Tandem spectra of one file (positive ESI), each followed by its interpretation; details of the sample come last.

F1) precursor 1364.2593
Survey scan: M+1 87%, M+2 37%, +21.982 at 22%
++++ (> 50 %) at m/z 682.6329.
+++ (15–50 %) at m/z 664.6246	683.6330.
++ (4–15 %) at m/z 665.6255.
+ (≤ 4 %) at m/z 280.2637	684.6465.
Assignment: Ion formula probably C84H167N2O10+. Some main peaks are unassigned, so the spectrum may be mixed. It comes off at 343 s. Collision energy 20.

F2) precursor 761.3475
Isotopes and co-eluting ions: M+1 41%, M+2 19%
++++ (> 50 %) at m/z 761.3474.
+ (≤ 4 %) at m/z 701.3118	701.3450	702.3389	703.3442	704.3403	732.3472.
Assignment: Composition C38H58KO13+; not identified further. Another ion of the same compound would help confirm this. It comes off at 15 s. Collision energy 20.

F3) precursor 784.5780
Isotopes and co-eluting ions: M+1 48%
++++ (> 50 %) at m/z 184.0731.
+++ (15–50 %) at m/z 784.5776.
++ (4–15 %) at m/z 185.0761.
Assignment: C44H83NO8P+; most likely C44H82NO8P as [M+H]+. No structure assigned. It comes off at 262 s. Collision energy 20.
Assigned peaks: m/z 184.0731 C5H15NO4P+; m/z 784.5776 C44H83NO8P+ precursor

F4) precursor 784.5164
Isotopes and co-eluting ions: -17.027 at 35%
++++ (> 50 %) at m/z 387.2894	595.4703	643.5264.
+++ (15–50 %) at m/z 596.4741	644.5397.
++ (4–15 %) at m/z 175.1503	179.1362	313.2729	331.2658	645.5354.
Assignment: Ion formula probably C42H75NO10P+. It comes off at 201 s. Collision energy 20.
Assigned peaks: m/z 313.2729 C19H37O3+; m/z 331.2658 C22H35O2+; m/z 387.2894 C25H39O3+

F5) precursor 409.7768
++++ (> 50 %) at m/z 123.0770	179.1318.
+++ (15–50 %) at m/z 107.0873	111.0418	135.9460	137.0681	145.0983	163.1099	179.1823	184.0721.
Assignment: Likely multiply charged ion. Another ion of the same compound would help confirm this. It comes off at 196 s. Collision energy 20.

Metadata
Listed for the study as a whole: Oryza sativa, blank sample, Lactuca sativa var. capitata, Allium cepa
MS platform: Waters Xevo G2 Q-Tof
Sample: cultivar: Syakitto; growth med: soil (promix and vermiculite); tissue: leaf, stem; organism: Cucumis sativus
Data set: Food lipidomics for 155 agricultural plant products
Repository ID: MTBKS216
